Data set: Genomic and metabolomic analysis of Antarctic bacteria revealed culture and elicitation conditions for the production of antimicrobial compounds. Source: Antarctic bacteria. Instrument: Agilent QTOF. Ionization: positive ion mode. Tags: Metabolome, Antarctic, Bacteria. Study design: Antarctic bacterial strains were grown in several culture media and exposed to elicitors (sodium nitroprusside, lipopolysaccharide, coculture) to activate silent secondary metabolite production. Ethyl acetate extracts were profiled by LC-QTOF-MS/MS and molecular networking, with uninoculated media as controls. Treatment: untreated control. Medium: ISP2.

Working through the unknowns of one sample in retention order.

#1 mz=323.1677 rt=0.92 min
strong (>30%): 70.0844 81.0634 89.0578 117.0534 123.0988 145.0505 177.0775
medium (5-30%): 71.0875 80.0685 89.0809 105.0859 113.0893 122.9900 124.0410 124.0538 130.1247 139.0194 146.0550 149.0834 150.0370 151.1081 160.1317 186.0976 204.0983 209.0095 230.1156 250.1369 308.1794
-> Small ions: 117.0534 C5H9O3+, 89.0578 C4H9O2+. Possible markers: 89.0578 (polyethylene glycol unit). No formula scored well. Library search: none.

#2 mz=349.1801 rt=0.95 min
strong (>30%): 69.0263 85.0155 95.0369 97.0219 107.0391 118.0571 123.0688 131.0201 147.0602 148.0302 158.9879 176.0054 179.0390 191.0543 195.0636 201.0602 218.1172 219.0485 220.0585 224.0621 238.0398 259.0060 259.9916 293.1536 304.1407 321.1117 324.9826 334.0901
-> Composition C14H30NaO8+; not identified further. Another ion of the same compound would help confirm this.

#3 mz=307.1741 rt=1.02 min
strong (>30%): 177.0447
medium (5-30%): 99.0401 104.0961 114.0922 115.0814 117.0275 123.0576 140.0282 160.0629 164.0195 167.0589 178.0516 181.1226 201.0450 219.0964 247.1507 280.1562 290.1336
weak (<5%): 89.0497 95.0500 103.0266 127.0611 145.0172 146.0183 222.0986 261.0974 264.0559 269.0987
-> Best ion formula, uncertain: C15H23N4O3+. A better scan would help confirm this. Some main peaks are unassigned, so the spectrum may be mixed.

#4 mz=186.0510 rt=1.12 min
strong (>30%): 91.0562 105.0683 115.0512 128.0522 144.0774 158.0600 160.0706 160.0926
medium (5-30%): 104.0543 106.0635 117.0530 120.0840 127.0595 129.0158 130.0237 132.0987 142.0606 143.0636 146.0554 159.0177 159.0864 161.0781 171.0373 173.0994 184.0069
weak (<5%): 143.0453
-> Composition C9H9NNaO2+; not identified further. Another ion of the same compound would help confirm this. Some main peaks are unassigned, so the spectrum may be mixed.

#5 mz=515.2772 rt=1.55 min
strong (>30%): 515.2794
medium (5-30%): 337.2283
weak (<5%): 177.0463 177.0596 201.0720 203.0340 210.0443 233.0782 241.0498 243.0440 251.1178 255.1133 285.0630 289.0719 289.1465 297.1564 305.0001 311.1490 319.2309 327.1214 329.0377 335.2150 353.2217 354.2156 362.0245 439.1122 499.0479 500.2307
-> Losses from the precursor: C6H10O5 to 353.2217, C6H12O6 to 335.2150. No formula scored well. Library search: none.

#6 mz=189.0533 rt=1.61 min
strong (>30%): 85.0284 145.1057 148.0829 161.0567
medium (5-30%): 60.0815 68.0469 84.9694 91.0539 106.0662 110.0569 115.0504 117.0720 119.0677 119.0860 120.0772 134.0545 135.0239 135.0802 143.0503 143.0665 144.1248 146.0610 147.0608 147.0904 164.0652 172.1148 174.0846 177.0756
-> Best ion formula, uncertain: C11H9O3+. Some main peaks are unassigned, so the spectrum may be mixed.

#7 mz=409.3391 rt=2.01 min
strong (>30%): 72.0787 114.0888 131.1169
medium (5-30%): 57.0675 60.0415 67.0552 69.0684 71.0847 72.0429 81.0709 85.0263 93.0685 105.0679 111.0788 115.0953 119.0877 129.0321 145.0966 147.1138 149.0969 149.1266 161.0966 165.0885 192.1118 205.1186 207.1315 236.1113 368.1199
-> Small ions: 149.1266 C6H17N2O2+, 81.0709 C6H9+, 72.0429 C3H6NO+, 71.0847 C5H11+, 69.0684 C5H9+, 67.0552 C5H7+. No formula scored well. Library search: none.

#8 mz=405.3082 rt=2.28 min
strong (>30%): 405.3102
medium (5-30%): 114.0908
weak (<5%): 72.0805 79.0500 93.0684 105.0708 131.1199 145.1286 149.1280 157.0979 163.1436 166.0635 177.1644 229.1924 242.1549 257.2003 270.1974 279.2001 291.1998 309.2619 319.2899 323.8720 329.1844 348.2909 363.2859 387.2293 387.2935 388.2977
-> Small ions: 72.0805 C4H10N+. Formula candidates: C24H41N2O3+ (58% of fragment height). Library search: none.

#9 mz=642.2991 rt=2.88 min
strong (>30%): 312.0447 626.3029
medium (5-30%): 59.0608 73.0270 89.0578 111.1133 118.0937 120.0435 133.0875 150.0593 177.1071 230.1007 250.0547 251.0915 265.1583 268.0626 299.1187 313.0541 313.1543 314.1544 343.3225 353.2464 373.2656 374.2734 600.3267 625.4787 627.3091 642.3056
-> Small ions: 89.0578 C4H9O2+, 73.0270 C3H5O2+, 59.0608 C2H7N2+. No formula scored well. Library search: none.

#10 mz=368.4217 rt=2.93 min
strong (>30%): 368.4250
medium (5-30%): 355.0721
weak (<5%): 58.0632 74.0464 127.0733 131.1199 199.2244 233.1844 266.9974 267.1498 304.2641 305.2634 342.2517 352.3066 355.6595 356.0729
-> Composition C25H54N+; not identified further. A better scan would help confirm this.

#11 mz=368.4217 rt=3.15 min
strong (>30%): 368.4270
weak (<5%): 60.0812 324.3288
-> Likely docosyl(trimethyl)azanium, CCCCCCCCCCCCCCCCCCCCCC[N+](C)(C)C or a close isomer (C25H54N, [M]+). Likely class: Organonitrogen compounds. A better scan would help confirm this.
Structure candidates for C25H54N [M]+, most likely first: docosyl(trimethyl)azanium, CCCCCCCCCCCCCCCCCCCCCC[N+](C)(C)C: 73% | something else: 27%
Annotated peaks: m/z 60.0812 C3H10N+ | m/z 368.4270 C25H54N+ precursor

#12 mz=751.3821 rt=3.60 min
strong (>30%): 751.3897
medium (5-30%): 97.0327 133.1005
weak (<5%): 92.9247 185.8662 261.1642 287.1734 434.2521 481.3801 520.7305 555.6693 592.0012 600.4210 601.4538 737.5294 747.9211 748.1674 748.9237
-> No formula scored well. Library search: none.

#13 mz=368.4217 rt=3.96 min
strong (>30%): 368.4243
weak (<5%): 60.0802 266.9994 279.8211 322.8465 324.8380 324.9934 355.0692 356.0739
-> Composition C25H54N+; not identified further. A better scan would help confirm this.
